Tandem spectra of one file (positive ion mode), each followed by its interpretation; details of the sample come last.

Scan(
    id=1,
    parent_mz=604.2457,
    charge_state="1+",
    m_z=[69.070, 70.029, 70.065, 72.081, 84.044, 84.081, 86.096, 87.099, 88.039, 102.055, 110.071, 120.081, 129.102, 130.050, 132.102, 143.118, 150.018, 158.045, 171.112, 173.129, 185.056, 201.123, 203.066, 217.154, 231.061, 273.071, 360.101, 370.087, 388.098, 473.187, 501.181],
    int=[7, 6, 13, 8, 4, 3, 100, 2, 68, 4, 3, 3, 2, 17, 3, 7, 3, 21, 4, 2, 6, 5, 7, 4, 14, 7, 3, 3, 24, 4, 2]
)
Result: Fragments with one fitting formula: 158.045 C6H8NO4+, 143.118 C7H15N2O+, 130.050 C5H8NO3+, 88.039 C3H6NO2+, 86.096 C5H12N+, 72.081 C4H10N+, 70.065 C4H8N+, 70.029 C3H4NO+, 69.070 C5H9+. Candidate ion formulas, none certain: C24H38N5O13+, score 0.28. Eluted at 247 s.

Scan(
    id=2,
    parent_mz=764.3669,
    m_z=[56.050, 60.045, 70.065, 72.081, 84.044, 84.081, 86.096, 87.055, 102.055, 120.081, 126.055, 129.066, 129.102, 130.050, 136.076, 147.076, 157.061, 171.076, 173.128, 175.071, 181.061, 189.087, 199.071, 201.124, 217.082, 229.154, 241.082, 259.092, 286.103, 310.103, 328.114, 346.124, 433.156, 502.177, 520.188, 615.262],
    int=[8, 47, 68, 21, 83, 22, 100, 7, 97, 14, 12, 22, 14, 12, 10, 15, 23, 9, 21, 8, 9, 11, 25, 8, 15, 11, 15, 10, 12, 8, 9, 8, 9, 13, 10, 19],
    ann=["C3H6N+", "C2H6NO+", "C4H8N+", "C4H10N+", "C4H6NO+", "C5H10N+", "C5H12N+", "C3H7N2O+", "C4H8NO2+", "C8H10N+", "C6H8NO2+", "C5H9N2O2+", "C6H13N2O+", "C5H8NO3+", "C8H10NO+", "C5H11N2O3+", "C6H9N2O3+", "C7H11N2O3+", "C8H17N2O2+", "C6H11N2O4+", "C8H9N2O3+", "C7H13N2O4+", "C8H11N2O4+", "C9H17N2O3+", "C8H13N2O5+", "C11H21N2O3+", "C10H13N2O5+", "C10H15N2O6+", "C11H16N3O6+", "C13H16N3O6+", "", "", "", "", "C19H30N5O12+", ""]
)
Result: C31H54N7O15+; most likely C31H53N7O15 as [M+H]+. No structure assigned. Confidence 0.89. Eluted at 242 s.

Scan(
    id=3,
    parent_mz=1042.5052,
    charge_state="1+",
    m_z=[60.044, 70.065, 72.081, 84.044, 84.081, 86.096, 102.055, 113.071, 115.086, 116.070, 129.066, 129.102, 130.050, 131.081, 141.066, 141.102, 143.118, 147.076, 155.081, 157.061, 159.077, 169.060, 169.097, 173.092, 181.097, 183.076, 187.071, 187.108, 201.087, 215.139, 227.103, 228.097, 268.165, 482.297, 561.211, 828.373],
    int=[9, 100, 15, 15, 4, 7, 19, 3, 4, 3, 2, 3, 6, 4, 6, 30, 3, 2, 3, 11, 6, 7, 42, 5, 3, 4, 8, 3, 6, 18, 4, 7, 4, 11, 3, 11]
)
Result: Fragments with one fitting formula: 173.092 C7H13N2O3+, 169.097 C8H13N2O2+, 169.060 C7H9N2O3+, 159.077 C6H11N2O3+, 157.061 C6H9N2O3+, 141.102 C7H13N2O+, 141.066 C6H9N2O2+, 130.050 C5H8NO3+, 102.055 C4H8NO2+, 86.096 C5H12N+, 84.044 C4H6NO+, 72.081 C4H10N+, 70.065 C4H8N+, 60.044 C2H6NO+. Eluted at 239 s.

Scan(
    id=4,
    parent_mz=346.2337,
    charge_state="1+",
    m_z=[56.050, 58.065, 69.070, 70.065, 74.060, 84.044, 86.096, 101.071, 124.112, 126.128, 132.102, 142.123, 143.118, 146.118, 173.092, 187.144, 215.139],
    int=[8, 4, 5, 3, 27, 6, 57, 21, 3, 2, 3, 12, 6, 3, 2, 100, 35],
    ann=["C3H6N+", "C3H8N+", "C5H9+", "", "C3H8NO+", "C4H6NO+", "C5H12N+", "C4H9N2O+", "", "", "", "C8H16NO+", "C7H15N2O+", "", "", "C9H19N2O2+ loss of C7H13NO3", "C10H19N2O3+ loss of C6H13NO2"]
)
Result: Tentatively Thr-Leu-Ile, CCC(C)C(NC(=O)C(CC(C)C)NC(=O)C(N)C(C)O)C(=O)O or a related isomer (C16H31N3O5, [M+H]+). Confidence 0.52. Eluted at 239 s.
Chance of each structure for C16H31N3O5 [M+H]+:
- Thr-Ile-Ile, CCC(C)C(NC(=O)C(NC(=O)C(N)C(C)O)C(C)CC)C(=O)O 0.13
- Thr-Ile-Leu, CCC(C)C(NC(=O)C(N)C(C)O)C(=O)NC(CC(C)C)C(=O)O 0.07
- Thr-Leu-Ile, CCC(C)C(NC(=O)C(CC(C)C)NC(=O)C(N)C(C)O)C(=O)O 0.05
- none of these 0.75

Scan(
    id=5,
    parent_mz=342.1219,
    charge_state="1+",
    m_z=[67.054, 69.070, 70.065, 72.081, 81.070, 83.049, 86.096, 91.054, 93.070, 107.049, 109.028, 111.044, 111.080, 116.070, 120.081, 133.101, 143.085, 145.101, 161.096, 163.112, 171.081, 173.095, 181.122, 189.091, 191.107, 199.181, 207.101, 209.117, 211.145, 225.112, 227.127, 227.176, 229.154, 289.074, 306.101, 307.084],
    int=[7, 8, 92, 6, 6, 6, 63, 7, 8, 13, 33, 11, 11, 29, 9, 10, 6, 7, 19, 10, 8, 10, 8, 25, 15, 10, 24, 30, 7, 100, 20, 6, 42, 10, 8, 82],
    ann=["C5H7+", "C5H9+", "", "", "C6H9+", "C5H7O+", "", "C7H7+", "C7H9+", "C7H7O+", "C6H5O2+", "C6H7O2+", "C7H11O+", "", "", "C10H13+", "C11H11+ loss of CH13NO8S", "C11H13+ loss of CH11NO8S", "C11H13O+ loss of CH11NO7S", "C11H15O+ loss of CH9NO7S", "C12H11O+ loss of H13NO7S", "C12H13O+ loss of H11NO7S", "C11H17O2+ loss of CH7NO6S", "", "", "", "", "", "", "", "", "", "", "C12H17O6S+ loss of 2 H2O + NH3", "C12H20NO6S+ loss of 2 H2O", "C12H19O7S+ loss of H2O + NH3"]
)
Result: Tentative composition C12H24NO8S+. Confidence 0.59. Eluted at 241 s.

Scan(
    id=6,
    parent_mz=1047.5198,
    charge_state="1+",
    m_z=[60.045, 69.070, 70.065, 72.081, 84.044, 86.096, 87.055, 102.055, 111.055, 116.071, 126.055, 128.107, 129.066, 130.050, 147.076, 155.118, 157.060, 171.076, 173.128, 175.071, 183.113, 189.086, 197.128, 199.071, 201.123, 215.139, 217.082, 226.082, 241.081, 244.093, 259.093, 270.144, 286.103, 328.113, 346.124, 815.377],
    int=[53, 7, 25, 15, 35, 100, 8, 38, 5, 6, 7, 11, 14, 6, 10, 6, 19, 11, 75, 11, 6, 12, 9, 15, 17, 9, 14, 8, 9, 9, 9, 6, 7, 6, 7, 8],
    ann=["C2H6NO+", "C5H9+", "C4H8N+", "C4H10N+", "C4H6NO+", "C5H12N+", "C3H7N2O+", "C4H8NO2+", "C5H7N2O+", "C5H10NO2+", "C6H8NO2+", "C7H14NO+", "C5H9N2O2+", "C5H8NO3+", "C5H11N2O3+", "C8H15N2O+", "C6H9N2O3+", "C7H11N2O3+", "C8H17N2O2+", "C6H11N2O4+", "", "C7H13N2O4+", "C10H17N2O2+", "", "C9H17N2O3+", "C10H19N2O3+", "", "", "C10H13N2O5+", "", "", "", "", "", "", ""]
)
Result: Tentative composition C48H75N10O14S+. This ion alone may not settle the call. Confidence 0.56. Eluted at 247 s.

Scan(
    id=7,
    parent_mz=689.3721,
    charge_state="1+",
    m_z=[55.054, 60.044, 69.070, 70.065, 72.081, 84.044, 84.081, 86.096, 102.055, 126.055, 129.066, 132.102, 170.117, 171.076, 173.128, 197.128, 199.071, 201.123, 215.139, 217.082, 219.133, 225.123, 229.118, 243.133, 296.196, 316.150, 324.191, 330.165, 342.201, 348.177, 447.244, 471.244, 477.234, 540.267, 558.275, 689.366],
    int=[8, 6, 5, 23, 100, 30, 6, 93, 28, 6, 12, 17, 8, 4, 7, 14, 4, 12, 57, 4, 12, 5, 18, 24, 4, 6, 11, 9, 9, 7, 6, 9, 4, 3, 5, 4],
    ann=["C4H7+", "C2H6NO+", "C5H9+", "C4H8N+", "C4H10N+", "C4H6NO+", "C5H10N+", "C5H12N+", "C4H8NO2+", "C6H8NO2+", "C5H9N2O2+", "C6H14NO2+", "C9H16NO2+", "C7H11N2O3+", "C8H17N2O2+", "C10H17N2O2+", "", "C9H17N2O3+", "C10H19N2O3+", "", "C9H19N2O4+", "C11H17N2O3+", "C10H17N2O4+", "C11H19N2O4+", "", "C13H22N3O6+", "C16H26N3O4+", "C14H24N3O6+", "C16H28N3O5+", "C14H26N3O7+", "", "", "", "", "C24H40N5O10+ loss of C6H13NO2", "C30H53N6O12+ (precursor)"]
)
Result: C30H53N6O12+; most likely C30H52N6O12 as [M+H]+. No structure assigned. Confidence 0.89. Eluted at 247 s.

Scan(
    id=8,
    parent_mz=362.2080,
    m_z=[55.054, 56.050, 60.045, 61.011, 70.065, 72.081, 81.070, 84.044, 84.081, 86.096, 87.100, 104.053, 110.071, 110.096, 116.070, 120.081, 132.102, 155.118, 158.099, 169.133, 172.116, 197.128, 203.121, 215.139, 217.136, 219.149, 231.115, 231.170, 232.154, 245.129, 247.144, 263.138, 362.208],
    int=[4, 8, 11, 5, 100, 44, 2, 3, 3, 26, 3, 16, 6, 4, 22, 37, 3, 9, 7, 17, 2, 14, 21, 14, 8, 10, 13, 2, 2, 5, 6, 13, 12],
    ann=["C4H7+", "C3H6N+", "C2H6NO+", "", "C4H8N+", "C4H10N+", "", "", "", "C5H12N+", "", "", "C5H8N3+", "C7H12N+", "C5H10NO2+", "C8H10N+", "", "C8H15N2O+", "", "C9H17N2O+ loss of C10H11NO3", "", "C10H17N2O2+ loss of C9H11NO2", "", "C10H19N2O3+ loss of C9H9NO", "", "C13H19N2O+ loss of C6H9NO3", "", "", "", "C14H17N2O2+ loss of C5H11NO2", "C14H19N2O2+ loss of C5H9NO2", "C14H19N2O3+ loss of C5H9NO", "C19H28N3O4+ (precursor)"]
)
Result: C19H28N3O4+; most likely C19H27N3O4 as [M+H]+. No structure assigned. Confidence 0.78. Eluted at 247 s.
Chance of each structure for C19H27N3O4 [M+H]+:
- Pro-Phe-Val, CC(C)C(NC(=O)C(Cc1ccccc1)NC(=O)C1CCCN1)C(=O)O 0.09
- Phe-Pro-Val, CC(C)C(NC(=O)C1CCCN1C(=O)C(N)Cc1ccccc1)C(=O)O 0.03
- none of these 0.88

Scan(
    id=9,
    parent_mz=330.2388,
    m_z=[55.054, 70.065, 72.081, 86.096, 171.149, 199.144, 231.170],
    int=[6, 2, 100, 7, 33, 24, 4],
    ann=["C4H7+", "", "C4H10N+", "C5H12N+", "C9H19N2O+ loss of C7H13NO3", "C10H19N2O2+ loss of C6H13NO2", "C11H23N2O3+ loss of C5H9NO"]
)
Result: C16H32N3O4+; most likely C16H31N3O4 as [M+H]+. No structure assigned. Confidence 0.99. Eluted at 246 s.
Chance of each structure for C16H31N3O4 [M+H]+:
- Val-Val-Leu, CC(C)CC(NC(=O)C(NC(=O)C(N)C(C)C)C(C)C)C(=O)O 0.29
- Val-Val-Ile, CCC(C)C(NC(=O)C(NC(=O)C(N)C(C)C)C(C)C)C(=O)O 0.18
- none of these 0.53

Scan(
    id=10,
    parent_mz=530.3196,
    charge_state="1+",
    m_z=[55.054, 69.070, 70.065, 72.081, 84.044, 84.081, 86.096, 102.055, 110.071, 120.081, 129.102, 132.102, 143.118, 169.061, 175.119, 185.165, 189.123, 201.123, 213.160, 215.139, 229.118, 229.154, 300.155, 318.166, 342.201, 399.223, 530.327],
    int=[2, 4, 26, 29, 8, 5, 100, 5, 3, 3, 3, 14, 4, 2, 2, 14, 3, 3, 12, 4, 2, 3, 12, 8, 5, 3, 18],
    ann=["", "C5H9+", "C4H8N+", "C4H10N+", "C4H6NO+", "C5H10N+", "C5H12N+", "C4H8NO2+", "", "", "", "C6H14NO2+", "C7H15N2O+", "", "", "C10H21N2O+", "", "", "C11H21N2O2+", "C10H19N2O3+", "", "", "C13H22N3O5+", "C13H24N3O6+", "C16H28N3O5+ loss of C8H16N2O3", "", ""]
)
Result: C24H44N5O8+; most likely C24H43N5O8 as [M+H]+. No structure assigned. Confidence 0.76. Eluted at 242 s.

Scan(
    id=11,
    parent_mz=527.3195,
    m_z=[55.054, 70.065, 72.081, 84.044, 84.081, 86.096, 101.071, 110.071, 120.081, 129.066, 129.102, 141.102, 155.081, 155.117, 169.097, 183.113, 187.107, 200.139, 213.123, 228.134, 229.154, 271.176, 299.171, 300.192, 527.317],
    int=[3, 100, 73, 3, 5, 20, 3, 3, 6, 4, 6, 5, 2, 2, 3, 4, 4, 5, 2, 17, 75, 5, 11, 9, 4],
    ann=["", "C4H8N+", "C4H10N+", "", "C5H10N+", "C5H12N+", "", "", "C8H10N+", "C5H9N2O2+", "C6H13N2O+", "C7H13N2O+", "", "", "", "", "", "C9H18N3O2+", "", "C10H18N3O3+", "C11H21N2O3+", "C12H23N4O3+", "C13H23N4O4+", "C14H26N3O4+", "C24H43N6O7+ (precursor)"]
)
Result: C24H43N6O7+; most likely C24H42N6O7 as [M+H]+. No structure assigned. Confidence 0.78. Eluted at 243 s.

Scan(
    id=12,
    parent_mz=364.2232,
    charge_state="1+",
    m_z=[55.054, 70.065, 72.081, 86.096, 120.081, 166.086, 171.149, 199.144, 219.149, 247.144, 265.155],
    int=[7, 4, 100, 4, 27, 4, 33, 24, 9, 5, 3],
    ann=["C4H7+", "", "C4H10N+", "", "C8H10N+", "C9H12NO2+ loss of C10H18N2O2", "C9H19N2O+ loss of C10H11NO3", "C10H19N2O2+ loss of C9H11NO2", "C13H19N2O+ loss of C6H11NO3", "C14H19N2O2+ loss of C5H11NO2", ""]
)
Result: [M+H]+ of C19H29N3O4; probably Val-Val-Phe, CC(C)C(N)C(=O)NC(C(=O)NC(Cc1ccccc1)C(=O)O)C(C)C or a near isomer. Confidence 0.76. Eluted at 250 s.
Chance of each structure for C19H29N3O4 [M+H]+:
- Val-Val-Phe, CC(C)C(N)C(=O)NC(C(=O)NC(Cc1ccccc1)C(=O)O)C(C)C 0.76
- none of these 0.24

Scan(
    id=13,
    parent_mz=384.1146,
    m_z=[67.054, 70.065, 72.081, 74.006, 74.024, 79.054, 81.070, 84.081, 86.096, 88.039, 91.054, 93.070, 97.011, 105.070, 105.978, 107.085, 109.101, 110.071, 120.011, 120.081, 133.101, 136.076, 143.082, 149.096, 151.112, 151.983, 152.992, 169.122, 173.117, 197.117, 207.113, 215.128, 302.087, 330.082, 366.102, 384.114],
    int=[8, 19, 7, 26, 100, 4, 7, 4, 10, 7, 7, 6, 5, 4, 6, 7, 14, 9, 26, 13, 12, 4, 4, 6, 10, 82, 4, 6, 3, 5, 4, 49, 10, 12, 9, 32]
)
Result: Mass differences fit 3 H2O to 330.082. Candidate ion formulas, none certain: C14H26NO7S2+, score 0.84. Top candidate: [M+H]+ of C14H25NO7S2. Assuming C14H26NO7S2+: peaks explained: 366.102 C14H24NO6S2+, 330.082 C14H20NO4S2+, 302.087 C13H20NO3S2+, 215.128 C11H19O4+, 197.117 C11H17O3+, 169.122 C10H17O2+, 151.112 C10H15O+, 149.096 C10H13O+, 136.076 C8H10NO+, 133.101 C10H13+, 120.081 C8H10N+, 120.011 C3H6NO2S+, 109.101 C8H13+, 107.085 C8H11+, 105.070 C8H9+, 97.011 C5H5S+, 93.070 C7H9+, 91.054 C7H7+, 88.039 C3H6NO2+, 86.096 C5H12N+, 84.081 C5H10N+, 81.070 C6H9+, 74.024 C2H4NO2+, 74.006 C2H4NS+, 72.081 C4H10N+, 70.065 C4H8N+, 67.054 C5H7+. Eluted at 240 s.

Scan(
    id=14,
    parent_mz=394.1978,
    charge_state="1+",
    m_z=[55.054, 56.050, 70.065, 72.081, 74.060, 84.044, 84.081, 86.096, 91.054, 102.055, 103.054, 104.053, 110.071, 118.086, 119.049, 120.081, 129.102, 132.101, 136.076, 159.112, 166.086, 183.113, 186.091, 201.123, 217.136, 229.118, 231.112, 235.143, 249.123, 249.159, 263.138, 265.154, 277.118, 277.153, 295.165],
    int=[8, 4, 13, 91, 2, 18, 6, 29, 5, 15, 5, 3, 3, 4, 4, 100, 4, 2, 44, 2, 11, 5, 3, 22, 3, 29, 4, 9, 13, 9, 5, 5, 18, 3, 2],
    ann=["C4H7+", "", "C4H8N+", "C4H10N+", "", "C4H6NO+", "C5H10N+", "C5H12N+", "C7H7+", "C4H8NO2+", "C8H7+", "", "", "", "", "C8H10N+", "", "", "C8H10NO+", "", "C9H12NO2+", "C9H15N2O2+", "", "C9H17N2O3+ loss of C10H11NO3", "", "C10H17N2O4+ loss of C9H11NO2", "C13H15N2O2+ loss of C6H13NO4", "C13H19N2O2+ loss of C6H9NO4", "C13H17N2O3+ loss of C6H11NO3", "C14H21N2O2+ loss of C5H7NO4", "C14H19N2O3+ loss of C5H9NO3", "C14H21N2O3+ loss of C5H7NO3", "C14H17N2O4+ loss of C5H11NO2", "", ""]
)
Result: Tentatively Glu-Phe-Val, CC(C)C(NC(=O)C(Cc1ccccc1)NC(=O)C(N)CCC(=O)O)C(=O)O or a related isomer (C19H27N3O6, [M+H]+). Confidence 0.52. Eluted at 240 s.
Chance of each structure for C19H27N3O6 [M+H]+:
- Phe-Glu-Val, CC(C)C(NC(=O)C(CCC(=O)O)NC(=O)C(N)Cc1ccccc1)C(=O)O 0.24
- Glu-Phe-Val, CC(C)C(NC(=O)C(Cc1ccccc1)NC(=O)C(N)CCC(=O)O)C(=O)O 0.08
- none of these 0.68

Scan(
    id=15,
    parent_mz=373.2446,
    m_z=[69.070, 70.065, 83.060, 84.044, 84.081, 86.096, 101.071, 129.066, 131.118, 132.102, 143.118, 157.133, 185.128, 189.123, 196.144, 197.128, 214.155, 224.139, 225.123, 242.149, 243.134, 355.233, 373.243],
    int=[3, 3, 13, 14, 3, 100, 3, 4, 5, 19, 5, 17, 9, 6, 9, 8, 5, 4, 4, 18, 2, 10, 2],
    ann=["", "", "C4H7N2+", "C4H6NO+", "", "C5H12N+", "", "C5H9N2O2+", "C6H15N2O+", "C6H14NO2+", "C7H15N2O+", "C8H17N2O+", "C9H17N2O2+ loss of C8H16N2O3", "C8H17N2O3+ loss of C9H16N2O2", "C10H18N3O+ loss of C7H15NO4", "C10H17N2O2+ loss of C7H16N2O3", "C10H20N3O2+ loss of C7H13NO3", "C11H18N3O2+ loss of C6H15NO3", "", "C11H20N3O3+ loss of C6H13NO2", "", "C17H31N4O4+ loss of H2O", "C17H33N4O5+ (precursor)"]
)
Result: Tentatively Gln-Leu-Ile, CCC(C)C(NC(=O)C(CC(C)C)NC(=O)C(N)CCC(N)=O)C(=O)O or a related isomer (C17H32N4O5, [M+H]+). Confidence 0.51. Eluted at 247 s.

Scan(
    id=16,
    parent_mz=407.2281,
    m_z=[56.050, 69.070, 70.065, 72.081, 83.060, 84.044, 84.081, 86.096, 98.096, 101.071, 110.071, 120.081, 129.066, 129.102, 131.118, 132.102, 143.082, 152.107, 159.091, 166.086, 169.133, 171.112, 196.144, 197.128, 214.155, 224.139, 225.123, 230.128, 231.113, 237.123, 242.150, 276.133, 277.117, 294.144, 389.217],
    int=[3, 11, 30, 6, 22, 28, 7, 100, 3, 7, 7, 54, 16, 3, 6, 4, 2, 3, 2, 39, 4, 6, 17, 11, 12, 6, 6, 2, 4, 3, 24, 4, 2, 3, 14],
    ann=["", "C5H9+", "C4H8N+", "C4H10N+", "C4H7N2+", "C4H6NO+", "C5H10N+", "C5H12N+", "", "C4H9N2O+", "C5H8N3+", "C8H10N+", "C5H9N2O2+", "", "C6H15N2O+", "", "", "", "", "C9H12NO2+", "", "C8H15N2O2+", "C10H18N3O+", "C10H17N2O2+", "C10H20N3O2+ loss of C10H11NO3", "C11H18N3O2+ loss of C9H13NO3", "C11H17N2O3+ loss of C9H14N2O2", "", "C13H15N2O2+ loss of C7H16N2O3", "", "C11H20N3O3+ loss of C9H11NO2", "", "", "", "C20H29N4O4+ loss of H2O"]
)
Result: Tentatively Gln-Leu-Phe, CC(C)CC(NC(=O)C(N)CCC(N)=O)C(=O)NC(Cc1ccccc1)C(=O)O or a related isomer (C20H30N4O5, [M+H]+). Confidence 0.52. Eluted at 246 s.
Chance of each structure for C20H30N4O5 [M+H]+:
- Gln-Leu-Phe, CC(C)CC(NC(=O)C(N)CCC(N)=O)C(=O)NC(Cc1ccccc1)C(=O)O 0.22
- Gln-Ile-Phe, CCC(C)C(NC(=O)C(N)CCC(N)=O)C(=O)NC(Cc1ccccc1)C(=O)O 0.07
- none of these 0.71

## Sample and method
Species: Mus musculus
Instrument: Q Exactive
Title: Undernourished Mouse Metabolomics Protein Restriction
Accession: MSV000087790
